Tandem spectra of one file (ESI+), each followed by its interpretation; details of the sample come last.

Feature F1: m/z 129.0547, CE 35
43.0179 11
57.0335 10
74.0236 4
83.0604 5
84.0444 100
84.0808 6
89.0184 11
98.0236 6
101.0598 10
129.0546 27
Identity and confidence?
The ion is C6H9O3+. Possibly formed in the source. Much of the strong signal is not assigned to this ion. RT = 247 s

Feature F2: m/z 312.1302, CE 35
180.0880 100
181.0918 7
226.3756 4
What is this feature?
Tentatively N2,N2-Dimethylguanosine, CN(C)c1nc2c(ncn2C2OC(CO)C(O)C2O)c(=O)[nH]1 or a related isomer (C12H17N5O5, [M+H]+). Class: Purine nucleosides. RT = 247 s.
Peak assignments: 180.0880 C7H10N5O+
Ranked candidates for C12H17N5O5 [M+H]+: N2,N2-Dimethylguanosine, CN(C)c1nc2c(ncn2C2OC(CO)C(O)C2O)c(=O)[nH]1 0.28; CCNc1nc2c(=O)[nH]cnc2n1C1OC(CO)C(O)C1O 0.04; something else 0.68

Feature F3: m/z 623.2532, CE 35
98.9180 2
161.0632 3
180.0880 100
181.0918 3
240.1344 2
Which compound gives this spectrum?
Tentatively N2,N2-Dimethylguanosine, CN(C)c1nc2c(ncn2C2OC(CO)C(O)C2O)c(=O)[nH]1 or a related isomer (C12H17N5O5, [2M+H]+). This ion alone may not settle the call. RT = 248 s.
Peak assignments: 180.0880 C7H10N5O+

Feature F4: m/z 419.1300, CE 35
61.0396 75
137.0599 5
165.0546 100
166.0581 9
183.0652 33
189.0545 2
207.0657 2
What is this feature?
Tentative formulas, best first: C16H23N2O11+ (score 0.90, explains 85%). If right, neutral C16H22N2O11, [M+H]+. If C16H23N2O11+: peaks explained: 183.0652 C9H11O4+, 165.0546 C9H9O3+, 137.0599 C8H9O2+. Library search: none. RT = 249 s

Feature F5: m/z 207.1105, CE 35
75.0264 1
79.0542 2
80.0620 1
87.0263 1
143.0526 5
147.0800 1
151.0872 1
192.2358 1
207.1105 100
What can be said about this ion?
The ion is C9H16N2NaO2+. This ion alone may not settle the call. RT = 253 s

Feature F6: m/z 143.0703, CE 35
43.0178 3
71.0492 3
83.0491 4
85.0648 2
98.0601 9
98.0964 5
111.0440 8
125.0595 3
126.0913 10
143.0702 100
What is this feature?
Ion C7H11O3+, likely [M+H]+ of C7H10O3; structure open. RT = 259 s.
Peak assignments: 43.0178 C2H3O+; 71.0492 C4H7O+ (loss of C3H4O2); 83.0491 C5H7O+ (loss of C2H4O2); 85.0648 C5H9O+ (loss of C2H2O2); 111.0440 C6H7O2+ (loss of CH4O); 125.0595 C7H9O2+ (loss of H2O); 143.0702 precursor
Ranked candidates for C7H10O3 [M+H]+: 4-methoxy-5,5-dimethylfuran-2-one, COC1=CC(=O)OC1(C)C 0.05; 2,3-dimethoxycyclopent-2-en-1-one, COC1=C(OC)C(=O)CC1 0.03; COC1=CC(=O)OCC1C (in silico) 0.03; something else 0.89

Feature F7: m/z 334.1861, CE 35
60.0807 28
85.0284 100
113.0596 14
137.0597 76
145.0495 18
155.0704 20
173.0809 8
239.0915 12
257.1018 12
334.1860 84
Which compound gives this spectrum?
Tentatively the lipid CAR 8:1;O3 (C15H27NO7, [M+H]+). RT = 260 s.
Peak assignments: 60.0807 C3H10N+; 85.0284 C4H5O2+; 113.0596 C6H9O2+; 137.0597 C8H9O2+; 145.0495 C6H9O4+; 155.0704 C8H11O3+; 173.0809 C8H13O4+; 239.0915 C12H15O5+ (loss of C3H13NO2); 257.1018 C12H17O6+ (loss of C3H11NO); 334.1860 precursor

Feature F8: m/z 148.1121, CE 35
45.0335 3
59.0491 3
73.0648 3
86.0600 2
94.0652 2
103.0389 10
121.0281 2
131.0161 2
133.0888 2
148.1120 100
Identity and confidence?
The ion is C10H14N+. A better scan would help confirm this. RT = 260 s

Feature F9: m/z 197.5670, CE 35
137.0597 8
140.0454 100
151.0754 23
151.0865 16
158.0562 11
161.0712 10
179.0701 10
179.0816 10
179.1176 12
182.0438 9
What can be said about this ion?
No confident formula. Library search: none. RT = 261 s

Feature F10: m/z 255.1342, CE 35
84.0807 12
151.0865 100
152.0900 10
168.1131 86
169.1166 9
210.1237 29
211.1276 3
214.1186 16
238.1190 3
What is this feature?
Fragments with one fitting formula: 151.0865 C8H11N2O+, 84.0807 C5H10N+. No confident formula. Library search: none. RT = 265 s

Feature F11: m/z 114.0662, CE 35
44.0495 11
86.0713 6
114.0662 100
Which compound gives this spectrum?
[M+H]+ of C4H7N3O, probably Creatinine, CN1CC(=O)NC1=N. RT = 267 s.
Peak assignments: 44.0495 C2H6N+ (loss of C2H2N2O); 86.0713 C3H8N3+ (loss of CO); 114.0662 precursor
Ranked candidates for C4H7N3O [M+H]+: Creatinine, CN1CC(=O)NC1=N 0.85; something else 0.15

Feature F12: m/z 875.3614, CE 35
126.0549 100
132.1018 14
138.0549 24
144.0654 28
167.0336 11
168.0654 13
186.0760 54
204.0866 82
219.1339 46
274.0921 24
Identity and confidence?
Best ion formula, uncertain: C34H59N4O22+. RT = 271 s.
Peak assignments: 126.0549 C6H8NO2+; 132.1018 C6H14NO2+; 138.0549 C7H8NO2+; 144.0654 C6H10NO3+; 167.0336 C8H7O4+; 168.0654 C8H10NO3+; 186.0760 C8H12NO4+; 204.0866 C8H14NO5+; 219.1339 C9H19N2O4+; 274.0921 C11H16NO7+

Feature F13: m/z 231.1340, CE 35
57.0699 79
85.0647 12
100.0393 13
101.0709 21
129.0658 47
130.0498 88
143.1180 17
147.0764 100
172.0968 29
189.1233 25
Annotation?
Tentatively valerylglutamine, CCCCC(=O)NC(CCC(N)=O)C(=O)O or a related isomer (C10H18N2O4, [M+H]+). Class: Carboxylic acids and derivatives. RT = 272 s.
Peak assignments: 57.0699 C4H9+; 85.0647 C5H9O+; 100.0393 C4H6NO2+; 101.0709 C4H9N2O+; 129.0658 C5H9N2O2+; 130.0498 C5H8NO3+; 143.1180 C7H15N2O+ (loss of C3H4O3); 147.0764 C5H11N2O3+ (loss of C5H8O); 172.0968 C8H14NO3+ (loss of C2H5NO); 189.1233 C8H17N2O3+ (loss of C2H2O)

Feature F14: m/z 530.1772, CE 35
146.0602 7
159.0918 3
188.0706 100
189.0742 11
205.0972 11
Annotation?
Tentative formulas, best first: C25H28N3O10+ (score 0.67, explains 95%). If right, neutral C25H27N3O10, [M+H]+. If C25H28N3O10+: peaks explained: 205.0972 C11H13N2O2+, 188.0706 C11H10NO2+, 146.0602 C9H8NO+. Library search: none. RT = 274 s

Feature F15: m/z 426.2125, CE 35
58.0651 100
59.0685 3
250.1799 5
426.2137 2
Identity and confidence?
Tentatively O-Desmethyltramadol glucuronide, CN(C)CC1CCCCC1(O)c1cccc(OC2OC(C(=O)O)C(O)C(O)C2O)c1 or a related isomer (C21H31NO8, [M+H]+). Class: Organooxygen compounds. RT = 277 s.
Peak assignments: 58.0651 C3H8N+; 250.1799 C15H24NO2+; 426.2137 precursor
Ranked candidates for C21H31NO8 [M+H]+: O-Desmethyltramadol glucuronide, CN(C)CC1CCCCC1(O)c1cccc(OC2OC(C(=O)O)C(O)C(O)C2O)c1 0.51; CN(C)CC1CCCCC1(OC1OC(C(=O)O)C(O)C(O)C1O)c1cccc(O)c1 0.11; something else 0.38

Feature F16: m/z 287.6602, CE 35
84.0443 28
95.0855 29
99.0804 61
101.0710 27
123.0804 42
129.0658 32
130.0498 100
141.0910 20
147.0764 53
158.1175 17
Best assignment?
Fragments with one fitting formula: 84.0443 C4H6NO+. No confident formula. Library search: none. RT = 279 s

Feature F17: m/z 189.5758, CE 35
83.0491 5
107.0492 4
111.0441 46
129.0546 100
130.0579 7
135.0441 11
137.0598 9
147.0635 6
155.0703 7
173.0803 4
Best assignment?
No confident formula. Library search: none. RT = 279 s

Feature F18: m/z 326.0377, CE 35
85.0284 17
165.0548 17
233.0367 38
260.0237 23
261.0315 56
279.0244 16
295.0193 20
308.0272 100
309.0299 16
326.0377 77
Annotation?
[M+H]+ of C11H11N5O3S2, probably Urothion, CSc1c(C(O)CO)sc2nc3nc(N)[nH]c(=O)c3nc12. Class: Pteridines and derivatives. RT = 281 s.
Peak assignments: 85.0284 C4H5O2+; 233.0367 C9H7N5OS+•; 260.0237 C10H6N5O2S+ (loss of CH6OS); 261.0315 C10H7N5O2S+•; 279.0244 C10H9N5OS2+•; 295.0193 C10H9N5O2S2+•; 308.0272 C11H10N5O2S2+ (loss of H2O); 326.0377 precursor
Ranked candidates for C11H11N5O3S2 [M+H]+: Urothion, CSc1c(C(O)CO)sc2nc3nc(N)[nH]c(=O)c3nc12 0.75; something else 0.25

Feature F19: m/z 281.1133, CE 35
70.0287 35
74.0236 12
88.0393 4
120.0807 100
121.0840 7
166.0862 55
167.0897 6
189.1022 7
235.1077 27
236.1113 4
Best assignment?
[M+H]+ of C13H16N2O5; best candidate, uncertain: beta-aspartyl-phenylalanine, NC(CC(=O)NC(Cc1ccccc1)C(=O)O)C(=O)O. RT = 282 s.
Peak assignments: 70.0287 C3H4NO+; 74.0236 C2H4NO2+; 120.0807 C8H10N+; 166.0862 C9H12NO2+; 189.1022 C11H13N2O+ (loss of C2H4O4); 235.1077 C12H15N2O3+ (loss of CH2O2)
Ranked candidates for C13H16N2O5 [M+H]+: beta-aspartyl-phenylalanine, NC(CC(=O)NC(Cc1ccccc1)C(=O)O)C(=O)O 0.62; Asp-Phe, NC(CC(=O)O)C(=O)NC(Cc1ccccc1)C(=O)O 0.05; something else 0.33

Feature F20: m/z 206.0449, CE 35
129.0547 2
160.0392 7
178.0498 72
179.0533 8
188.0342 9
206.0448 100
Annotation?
Tentatively xanthurenic acid, O=C(O)c1cc(O)c2cccc(O)c2n1 or a related isomer (C10H7NO4, [M+H]+). Class: Quinolines and derivatives. RT = 282 s.
Peak assignments: 160.0392 C9H6NO2+ (loss of CH2O2); 178.0498 C9H8NO3+ (loss of CO); 188.0342 C10H6NO3+ (loss of H2O); 206.0448 precursor
Ranked candidates for C10H7NO4 [M+H]+: xanthurenic acid, O=C(O)c1cc(O)c2cccc(O)c2n1 0.38; something else 0.62

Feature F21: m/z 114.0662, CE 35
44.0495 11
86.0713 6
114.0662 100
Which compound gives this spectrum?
[M+H]+ of C4H7N3O, probably Creatinine, CN1CC(=O)NC1=N. RT = 283 s.
Peak assignments: 44.0495 C2H6N+ (loss of C2H2N2O); 86.0713 C3H8N3+ (loss of CO); 114.0662 precursor
Ranked candidates for C4H7N3O [M+H]+: Creatinine, CN1CC(=O)NC1=N 0.85; something else 0.15

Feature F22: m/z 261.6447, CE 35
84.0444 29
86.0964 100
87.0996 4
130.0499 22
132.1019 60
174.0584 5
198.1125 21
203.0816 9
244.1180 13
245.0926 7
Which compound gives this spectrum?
No confident formula. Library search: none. RT = 284 s

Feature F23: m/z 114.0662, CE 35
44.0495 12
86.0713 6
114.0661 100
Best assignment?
[M+H]+ of C4H7N3O, probably Creatinine, CN1CC(=O)NC1=N. RT = 284 s.
Peak assignments: 44.0495 C2H6N+ (loss of C2H2N2O); 86.0713 C3H8N3+ (loss of CO); 114.0661 precursor
Ranked candidates for C4H7N3O [M+H]+: Creatinine, CN1CC(=O)NC1=N 0.85; something else 0.15

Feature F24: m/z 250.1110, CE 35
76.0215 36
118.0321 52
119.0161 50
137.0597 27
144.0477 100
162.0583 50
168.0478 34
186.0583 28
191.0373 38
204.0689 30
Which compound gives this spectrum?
Best ion formula, uncertain: C10H20NO4S+. The spectrum may be mixed. RT = 285 s.
Peak assignments: 76.0215 C2H6NS+; 118.0321 C4H8NOS+; 119.0161 C4H7O2S+; 137.0597 C8H9O2+; 144.0477 C6H10NOS+; 162.0583 C6H12NO2S+ (loss of C4H8O2); 168.0478 C8H10NOS+ (loss of C2H10O3); 186.0583 C8H12NO2S+ (loss of C2H8O2); 191.0373 C7H11O4S+ (loss of C3H9N); 204.0689 C8H14NO3S+ (loss of C2H6O)

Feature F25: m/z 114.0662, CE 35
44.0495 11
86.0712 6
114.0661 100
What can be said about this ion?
[M+H]+ of C4H7N3O, probably Creatinine, CN1CC(=O)NC1=N. RT = 285 s.
Peak assignments: 44.0495 C2H6N+ (loss of C2H2N2O); 86.0712 C3H8N3+ (loss of CO); 114.0661 precursor
Ranked candidates for C4H7N3O [M+H]+: Creatinine, CN1CC(=O)NC1=N 0.85; something else 0.15

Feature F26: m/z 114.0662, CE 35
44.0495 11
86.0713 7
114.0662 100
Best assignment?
Ion C4H8N3O+, likely [M+H]+ of C4H7N3O; structure open. A better scan would help confirm this. RT = 286 s.
Peak assignments: 44.0495 C2H6N+ (loss of C2H2N2O); 86.0713 C3H8N3+ (loss of CO); 114.0662 precursor
Ranked candidates for C4H7N3O [M+H]+: Creatinine, CN1CC(=O)NC1=N 0.32; something else 0.68

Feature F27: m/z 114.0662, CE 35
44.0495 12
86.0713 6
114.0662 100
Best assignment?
[M+H]+ of C4H7N3O, probably Creatinine, CN1CC(=O)NC1=N. RT = 288 s.
Peak assignments: 44.0495 C2H6N+ (loss of C2H2N2O); 86.0713 C3H8N3+ (loss of CO); 114.0662 precursor
Ranked candidates for C4H7N3O [M+H]+: Creatinine, CN1CC(=O)NC1=N 0.85; something else 0.15

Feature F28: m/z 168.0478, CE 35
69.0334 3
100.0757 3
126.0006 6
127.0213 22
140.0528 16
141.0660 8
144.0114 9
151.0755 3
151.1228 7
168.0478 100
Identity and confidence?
Best ion formula, uncertain: C8H10NOS+. RT = 289 s.
Peak assignments: 69.0334 C4H5O+ (loss of C4H5NS); 126.0006 C5H4NOS+ (loss of C3H6); 127.0213 C6H7OS+ (loss of C2H3N); 140.0528 C7H10NS+ (loss of CO); 168.0478 precursor

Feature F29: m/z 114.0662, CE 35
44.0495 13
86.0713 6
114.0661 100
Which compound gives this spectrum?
[M+H]+ of C4H7N3O, probably Creatinine, CN1CC(=O)NC1=N. RT = 289 s.
Peak assignments: 44.0495 C2H6N+ (loss of C2H2N2O); 86.0713 C3H8N3+ (loss of CO); 114.0661 precursor
Ranked candidates for C4H7N3O [M+H]+: Creatinine, CN1CC(=O)NC1=N 0.85; something else 0.15

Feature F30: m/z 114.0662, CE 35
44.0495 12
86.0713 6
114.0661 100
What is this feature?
[M+H]+ of C4H7N3O, probably Creatinine, CN1CC(=O)NC1=N. RT = 290 s.
Peak assignments: 44.0495 C2H6N+ (loss of C2H2N2O); 86.0713 C3H8N3+ (loss of CO); 114.0661 precursor
Ranked candidates for C4H7N3O [M+H]+: Creatinine, CN1CC(=O)NC1=N 0.85; something else 0.15

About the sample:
Mass spectrometer: Thermo Orbitrap Exploris 480
Run type: pooled QC
This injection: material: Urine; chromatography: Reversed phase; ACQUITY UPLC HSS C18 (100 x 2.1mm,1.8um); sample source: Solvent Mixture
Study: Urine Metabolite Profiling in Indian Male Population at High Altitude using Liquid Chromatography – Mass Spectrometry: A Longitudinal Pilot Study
